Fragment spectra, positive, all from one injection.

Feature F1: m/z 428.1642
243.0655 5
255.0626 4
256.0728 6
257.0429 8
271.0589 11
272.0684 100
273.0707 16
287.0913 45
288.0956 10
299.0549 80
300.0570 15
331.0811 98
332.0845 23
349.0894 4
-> Formula candidates: C22H26N3O4S+ (100% of fragment height). tR 4.4 min.

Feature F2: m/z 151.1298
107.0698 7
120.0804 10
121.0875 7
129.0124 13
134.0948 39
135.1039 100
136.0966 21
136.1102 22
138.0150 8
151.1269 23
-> Not annotated. tR 6.2 min.

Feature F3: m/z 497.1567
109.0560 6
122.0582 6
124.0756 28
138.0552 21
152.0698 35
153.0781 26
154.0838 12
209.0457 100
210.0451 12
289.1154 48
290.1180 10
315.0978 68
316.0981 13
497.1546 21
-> Ion C25H25N2O9+, likely [M+H]+ of C25H24N2O9; structure open. Class: Benzene and substituted derivatives. tR 6.8 min.
Peak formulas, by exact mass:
- 497.1546 C25H25N2O9+ (precursor)
- 316.0981 C20H14NO3+ (C5H11NO6 lost)
- 209.0457 C10H9O5+
- 152.0698 C8H10NO2+
- 138.0552 C7H8NO2+
- 124.0756 C7H10NO+
- 122.0582 C7H8NO+

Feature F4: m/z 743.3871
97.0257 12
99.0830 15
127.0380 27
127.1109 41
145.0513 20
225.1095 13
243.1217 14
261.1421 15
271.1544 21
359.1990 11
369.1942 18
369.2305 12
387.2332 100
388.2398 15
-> Unassigned. tR 6.9 min.

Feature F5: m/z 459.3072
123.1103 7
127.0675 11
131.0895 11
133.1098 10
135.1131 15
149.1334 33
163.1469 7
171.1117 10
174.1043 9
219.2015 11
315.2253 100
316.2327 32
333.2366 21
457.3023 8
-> Ion formula probably C28H43O5+. This ion alone may not settle the call. Much of the strong signal is not assigned to this ion. tR 8.4 min.

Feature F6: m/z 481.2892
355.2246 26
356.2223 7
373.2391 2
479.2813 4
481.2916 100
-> Ion C28H42NaO5+, likely [M+Na]+ of C28H42O5; structure open. tR 8.4 min.
Chance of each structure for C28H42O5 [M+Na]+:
- Chaxine B, CC(C)C(C)C=CC(C)C1CCC2C(=CC(=O)OC3(C)CCC(O)CC3=O)C(=O)CCC21C, p=0.30
- CC(C)C(C)C=CC(C)C1CCC2C(=CC(=O)OC3CCC(C)(O)C(=O)C3)C(=O)CCC21C, p=0.03
- none of these, p=0.67
Peak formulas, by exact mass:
- 481.2916 C28H42NaO5+ (precursor)
- 373.2391 C23H33O4+ (C5H9NaO lost)

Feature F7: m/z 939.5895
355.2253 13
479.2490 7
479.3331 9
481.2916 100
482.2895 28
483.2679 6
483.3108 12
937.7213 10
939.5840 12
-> Ion C56H84NaO10+, likely [2M+Na]+ of C28H42O5; structure open. This ion alone may not settle the call. tR 8.4 min.

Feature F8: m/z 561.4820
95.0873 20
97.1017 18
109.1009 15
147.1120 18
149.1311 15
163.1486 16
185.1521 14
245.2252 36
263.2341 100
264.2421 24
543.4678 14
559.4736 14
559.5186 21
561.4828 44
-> Ion formula probably C36H65O4+. tR 8.5 min.
Peak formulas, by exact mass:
- 561.4828 C36H65O4+ (precursor)
- 263.2341 C18H31O+
- 245.2252 C18H29+
- 185.1521 C11H21O2+
- 163.1486 C12H19+
- 149.1311 C11H17+
- 109.1009 C8H13+
- 97.1017 C7H13+

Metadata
Organism listed for the study: Fungi
Mass spectrometer: maXis
Study design: A collection of fungal isolates from varied environments profiled by LC-MS on a maXis instrument for the GNPS platform.
Run details: method: maXis
Data set: Fungi Collection
Tags: Fungi
